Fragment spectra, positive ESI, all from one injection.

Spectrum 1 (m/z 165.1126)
strong (>30%): 124.0869 [C6H10N3+] 108.0578 107.0600 [C6H7N2+] 83.0612 [C4H7N2+] 68.0493 [C4H6N+] 66.0358
medium (5-30%): 135.1047 133.9565 123.0893 121.0757 [C7H9N2+] 109.0755 [C6H9N2+] 96.0616 95.0597 [C5H7N2+] 84.0628 83.0762 82.0532 81.0569 80.0552 78.0352 77.0379 [C6H5+] 67.0290 [C3H3N2+] 62.9287
Result: Best ion formula, uncertain: C8H13N4+. The call may need more than this one scan. Confidence 0.70. Retention time: 13.1 min.

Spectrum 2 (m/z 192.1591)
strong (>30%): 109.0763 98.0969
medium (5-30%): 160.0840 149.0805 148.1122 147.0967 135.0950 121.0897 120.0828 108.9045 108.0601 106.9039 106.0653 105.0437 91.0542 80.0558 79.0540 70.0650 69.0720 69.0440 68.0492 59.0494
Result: Tentatively Triisopropanolamine, CC(O)CN(CC(C)O)CC(C)O (C9H21NO3, [M+H]+). Much of the strong signal is not assigned to this ion. Retention time: 13.0 min.

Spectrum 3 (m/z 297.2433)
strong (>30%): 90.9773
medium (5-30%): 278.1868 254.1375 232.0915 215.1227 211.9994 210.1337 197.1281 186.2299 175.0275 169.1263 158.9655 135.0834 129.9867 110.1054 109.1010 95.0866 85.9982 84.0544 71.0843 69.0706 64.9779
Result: Best ion formula, uncertain: C18H33O3+. Much of the strong signal is not assigned to this ion. Retention time: 13.0 min.

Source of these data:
Species: Penicillium camemberti
Acquired on: impact
Strain: SAM3
Medium: cheese curd agar
Treatment: monoculture (no partner)
Data set: Fungi IKproject pooledbiologicalreplicates MS2
Repository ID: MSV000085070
